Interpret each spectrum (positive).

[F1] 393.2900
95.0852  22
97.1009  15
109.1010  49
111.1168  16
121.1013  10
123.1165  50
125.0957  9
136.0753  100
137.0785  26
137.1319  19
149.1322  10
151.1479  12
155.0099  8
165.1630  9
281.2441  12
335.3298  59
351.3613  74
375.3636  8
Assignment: Fragments with one fitting formula: 165.1630 C12H21+, 151.1479 C11H19+, 149.1322 C11H17+, 137.1319 C10H17+, 123.1165 C9H15+, 121.1013 C9H13+, 111.1168 C8H15+, 109.1010 C8H13+, 97.1009 C7H13+, 95.0852 C7H11+. No confident formula. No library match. Observed at 1921 s.

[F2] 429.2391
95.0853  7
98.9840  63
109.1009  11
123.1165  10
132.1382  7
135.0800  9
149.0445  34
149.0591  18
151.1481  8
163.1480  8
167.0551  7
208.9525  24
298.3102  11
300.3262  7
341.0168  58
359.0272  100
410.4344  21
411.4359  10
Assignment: Likely siloxane background ion. Observed at 1928 s.

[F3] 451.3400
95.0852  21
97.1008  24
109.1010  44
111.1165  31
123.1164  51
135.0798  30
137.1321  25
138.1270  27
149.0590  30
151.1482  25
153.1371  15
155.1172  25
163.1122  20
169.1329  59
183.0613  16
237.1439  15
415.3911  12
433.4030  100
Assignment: Fragments with one fitting formula: 163.1122 C11H15O+, 151.1482 C11H19+, 138.1270 C9H16N+, 137.1321 C10H17+, 123.1164 C9H15+, 111.1165 C8H15+, 109.1010 C8H13+, 97.1008 C7H13+, 95.0852 C7H11+. No confident formula. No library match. Observed at 1931 s.

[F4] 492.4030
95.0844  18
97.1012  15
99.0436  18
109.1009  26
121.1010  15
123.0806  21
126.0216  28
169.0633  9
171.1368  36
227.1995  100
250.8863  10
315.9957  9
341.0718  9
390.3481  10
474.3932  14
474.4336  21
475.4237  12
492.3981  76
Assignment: Tentative composition C30H54NO4+. A better scan would help confirm this. Observed at 1939 s.
Peak formulas, by exact mass: 95.0844 C7H11+; 97.1012 C7H13+; 99.0436 C5H7O2+; 109.1009 C8H13+; 121.1010 C9H13+; 123.0806 C8H11O+; 169.0633 C12H9O+; 171.1368 C10H19O2+; 227.1995 C14H27O2+; 390.3481 C26H46O2+•; 474.3932 C30H52NO3+ (loss of H2O); 492.3981 C30H54NO4+ precursor

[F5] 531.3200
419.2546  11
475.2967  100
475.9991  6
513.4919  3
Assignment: Tentative composition C34H39N6+. A better scan would help confirm this. Observed at 1944 s.
Peak formulas, by exact mass: 475.2967 C33H37N3+•

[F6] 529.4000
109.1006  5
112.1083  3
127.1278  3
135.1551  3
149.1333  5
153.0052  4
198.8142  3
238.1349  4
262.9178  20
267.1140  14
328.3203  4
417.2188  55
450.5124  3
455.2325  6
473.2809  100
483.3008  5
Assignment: Tentative composition C32H53N2O4+. A better scan would help confirm this. Much of the strong signal is not assigned to this ion. Observed at 1951 s.

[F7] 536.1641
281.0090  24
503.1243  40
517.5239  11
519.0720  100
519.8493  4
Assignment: Likely siloxane background ion. A better scan would help confirm this. Observed at 1962 s.

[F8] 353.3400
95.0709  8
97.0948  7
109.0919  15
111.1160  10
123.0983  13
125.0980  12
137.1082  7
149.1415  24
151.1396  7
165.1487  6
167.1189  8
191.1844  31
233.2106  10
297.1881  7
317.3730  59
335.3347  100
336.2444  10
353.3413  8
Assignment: Tentative composition C23H45O2+. Much of the strong signal is not assigned to this ion. Observed at 1963 s.

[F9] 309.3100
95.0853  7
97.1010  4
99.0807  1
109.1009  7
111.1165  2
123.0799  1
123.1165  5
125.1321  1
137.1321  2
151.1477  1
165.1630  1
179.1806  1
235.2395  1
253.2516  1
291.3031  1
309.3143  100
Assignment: Fragments with one fitting formula: 109.1009 C8H13+, 99.0807 C6H11O+, 97.1010 C7H13+, 95.0853 C7H11+. No confident formula. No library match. Observed at 1965 s.

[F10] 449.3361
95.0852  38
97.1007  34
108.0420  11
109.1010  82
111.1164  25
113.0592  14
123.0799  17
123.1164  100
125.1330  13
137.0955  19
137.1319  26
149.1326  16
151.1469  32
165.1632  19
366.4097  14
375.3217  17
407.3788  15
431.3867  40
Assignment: Fragments with one fitting formula: 165.1632 C12H21+, 149.1326 C11H17+, 137.1319 C10H17+, 125.1330 C9H17+, 123.1164 C9H15+, 111.1164 C8H15+, 109.1010 C8H13+, 97.1007 C7H13+, 95.0852 C7H11+. No confident formula. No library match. Observed at 1966 s.

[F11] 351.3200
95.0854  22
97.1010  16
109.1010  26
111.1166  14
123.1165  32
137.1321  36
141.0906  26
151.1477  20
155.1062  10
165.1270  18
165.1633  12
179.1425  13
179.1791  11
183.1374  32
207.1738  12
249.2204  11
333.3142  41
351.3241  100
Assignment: Fragments with one fitting formula: 151.1477 C11H19+, 137.1321 C10H17+, 123.1165 C9H15+, 111.1166 C8H15+, 109.1010 C8H13+, 97.1010 C7H13+, 95.0854 C7H11+. No confident formula. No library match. Observed at 1977 s.

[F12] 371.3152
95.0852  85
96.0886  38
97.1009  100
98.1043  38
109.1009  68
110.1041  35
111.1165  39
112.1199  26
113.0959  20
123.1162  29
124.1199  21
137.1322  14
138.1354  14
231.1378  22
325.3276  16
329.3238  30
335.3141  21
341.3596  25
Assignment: Tentative composition C22H43O4+. A better scan would help confirm this. Observed at 1985 s.

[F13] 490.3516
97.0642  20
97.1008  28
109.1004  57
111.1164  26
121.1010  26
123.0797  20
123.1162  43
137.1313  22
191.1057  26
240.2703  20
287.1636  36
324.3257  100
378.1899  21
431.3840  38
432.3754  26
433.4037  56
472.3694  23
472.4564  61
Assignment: Tentative composition C29H48NO5+. Observed at 1989 s.
Peak formulas, by exact mass: 97.0642 C6H9O+; 97.1008 C7H13+; 109.1004 C8H13+; 111.1164 C8H15+; 121.1010 C9H13+; 123.0797 C8H11O+; 123.1162 C9H15+; 137.1313 C10H17+; 191.1057 C12H15O2+; 287.1636 C18H23O3+; 324.3257 C21H42NO+

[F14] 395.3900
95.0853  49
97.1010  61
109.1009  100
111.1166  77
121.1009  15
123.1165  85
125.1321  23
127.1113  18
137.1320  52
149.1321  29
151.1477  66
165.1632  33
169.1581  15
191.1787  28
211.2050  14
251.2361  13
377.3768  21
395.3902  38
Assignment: Ion C26H51O2+, likely [M+H]+ of C26H50O2; structure open. Observed at 2003 s.
Peak formulas, by exact mass: 95.0853 C7H11+; 97.1010 C7H13+; 109.1009 C8H13+; 111.1166 C8H15+; 121.1009 C9H13+; 123.1165 C9H15+; 125.1321 C9H17+; 127.1113 C8H15O+; 137.1320 C10H17+; 149.1321 C11H17+; 151.1477 C11H19+; 165.1632 C12H21+; 169.1581 C11H21O+; 191.1787 C14H23+; 211.2050 C14H27O+; 251.2361 C17H31O+; 377.3768 C26H49O+ (loss of H2O); 395.3902 C26H51O2+ precursor

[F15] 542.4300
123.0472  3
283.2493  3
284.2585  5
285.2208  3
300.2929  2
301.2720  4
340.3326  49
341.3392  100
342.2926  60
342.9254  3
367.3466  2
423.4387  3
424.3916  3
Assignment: Ranked ion formulas (unconfirmed): C31H61NO4P+ (score 0.15, explains 82%). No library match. Observed at 2007 s.

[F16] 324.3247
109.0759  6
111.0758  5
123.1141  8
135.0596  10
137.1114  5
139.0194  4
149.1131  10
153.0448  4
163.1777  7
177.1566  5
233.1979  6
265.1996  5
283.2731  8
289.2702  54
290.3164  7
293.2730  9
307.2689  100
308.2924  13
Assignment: Tentative composition C21H42NO+. A better scan would help confirm this. Much of the strong signal is not assigned to this ion. Observed at 2010 s.

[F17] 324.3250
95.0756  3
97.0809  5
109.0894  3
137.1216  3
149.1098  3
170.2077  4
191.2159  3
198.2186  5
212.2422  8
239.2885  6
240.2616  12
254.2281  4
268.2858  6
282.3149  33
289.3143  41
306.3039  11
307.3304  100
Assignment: Tentative composition C21H42NO+. A better scan would help confirm this. Much of the strong signal is not assigned to this ion. Observed at 2016 s.

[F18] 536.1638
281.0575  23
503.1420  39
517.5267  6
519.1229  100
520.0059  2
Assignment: Likely siloxane background ion. A better scan would help confirm this. Observed at 2025 s.

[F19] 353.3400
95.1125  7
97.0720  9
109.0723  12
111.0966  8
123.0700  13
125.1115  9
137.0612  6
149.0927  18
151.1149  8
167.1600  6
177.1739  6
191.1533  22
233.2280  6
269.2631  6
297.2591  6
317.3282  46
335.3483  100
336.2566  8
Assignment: Ion formula C23H45O2+; adduct and structure open. A better scan would help confirm this. Much of the strong signal is not assigned to this ion. Observed at 2026 s.

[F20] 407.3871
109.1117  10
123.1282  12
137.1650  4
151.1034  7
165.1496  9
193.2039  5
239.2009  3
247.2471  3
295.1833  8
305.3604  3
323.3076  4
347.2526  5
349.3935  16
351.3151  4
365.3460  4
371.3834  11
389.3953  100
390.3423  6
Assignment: Ion formula C27H51O2+; adduct and structure open. A better scan would help confirm this. Much of the strong signal is not assigned to this ion. Observed at 2038 s.

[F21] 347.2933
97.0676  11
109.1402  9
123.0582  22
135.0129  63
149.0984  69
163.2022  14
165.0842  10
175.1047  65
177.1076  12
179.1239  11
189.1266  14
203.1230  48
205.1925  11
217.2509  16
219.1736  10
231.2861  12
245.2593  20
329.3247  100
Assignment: Ion formula C23H39O2+; adduct and structure open. A better scan would help confirm this. Much of the strong signal is not assigned to this ion. Observed at 2045 s.

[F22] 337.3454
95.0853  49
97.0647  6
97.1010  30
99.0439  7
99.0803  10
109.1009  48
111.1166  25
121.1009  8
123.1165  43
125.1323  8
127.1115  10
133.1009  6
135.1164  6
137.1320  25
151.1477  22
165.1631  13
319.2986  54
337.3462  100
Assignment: Ion C23H45O+, likely [M+H]+ of C23H44O; structure open. Observed at 2045 s.
Possible structures for C23H44O [M+H]+ (probability): tricos-14-en-6-one, CCCCCCCCC=CCCCCCCCC(=O)CCCCC (0.09); tricos-14-en-2-one, CCCCCCCCC=CCCCCCCCCCCCC(C)=O (0.04); none of these (0.87)
Peak formulas, by exact mass: 95.0853 C7H11+; 97.0647 C6H9O+; 97.1010 C7H13+; 99.0803 C6H11O+; 109.1009 C8H13+; 111.1166 C8H15+; 121.1009 C9H13+; 123.1165 C9H15+; 125.1323 C9H17+; 127.1115 C8H15O+; 135.1164 C10H15+; 137.1320 C10H17+; 151.1477 C11H19+; 165.1631 C12H21+; 337.3462 C23H45O+ precursor

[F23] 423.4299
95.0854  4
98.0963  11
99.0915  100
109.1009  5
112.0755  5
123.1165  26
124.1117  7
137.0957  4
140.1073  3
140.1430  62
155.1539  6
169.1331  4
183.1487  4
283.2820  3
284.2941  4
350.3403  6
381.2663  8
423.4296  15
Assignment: Ion C27H55N2O+, likely [M+H]+ of C27H54N2O; structure open. Observed at 2052 s.
Possible structures for C27H54N2O [M+H]+ (probability): N-(2,2,6,6-tetramethylpiperidin-4-yl)octadecanamide, CCCCCCCCCCCCCCCCCC(=O)NC1CC(C)(C)NC(C)(C)C1 (0.46); none of these (0.54)
Peak formulas, by exact mass: 95.0854 C7H11+; 98.0963 C6H12N+; 99.0915 C5H11N2+; 109.1009 C8H13+; 112.0755 C6H10NO+; 123.1165 C9H15+; 124.1117 C8H14N+; 137.0957 C9H13O+; 140.1430 C9H18N+; 155.1539 C9H19N2+; 169.1331 C9H17N2O+; 284.2941 C18H38NO+; 350.3403 C23H44NO+ (loss of C4H11N); 423.4296 C27H55N2O+ precursor

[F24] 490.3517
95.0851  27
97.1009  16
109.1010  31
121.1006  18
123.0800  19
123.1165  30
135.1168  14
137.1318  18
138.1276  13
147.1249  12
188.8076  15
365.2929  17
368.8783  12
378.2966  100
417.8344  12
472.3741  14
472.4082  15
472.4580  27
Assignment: Tentative composition C29H48NO5+. Observed at 2056 s.

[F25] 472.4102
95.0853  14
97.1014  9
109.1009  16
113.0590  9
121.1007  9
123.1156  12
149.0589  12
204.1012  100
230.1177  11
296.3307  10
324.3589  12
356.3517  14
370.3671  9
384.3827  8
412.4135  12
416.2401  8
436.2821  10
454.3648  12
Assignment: Fragments with one fitting formula: 121.1007 C9H13+, 109.1009 C8H13+, 97.1014 C7H13+, 95.0853 C7H11+. Ranked ion formulas (unconfirmed): C31H54NO2+ (score 0.34, explains 82%). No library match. Observed at 2060 s.

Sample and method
Organism or sample type: Homo sapiens
Mass spectrometer: LTQ Orbitrap Velos
Material: primary lung fibroblasts
Treatment: mock infection (control)
Time: 36 h
Method: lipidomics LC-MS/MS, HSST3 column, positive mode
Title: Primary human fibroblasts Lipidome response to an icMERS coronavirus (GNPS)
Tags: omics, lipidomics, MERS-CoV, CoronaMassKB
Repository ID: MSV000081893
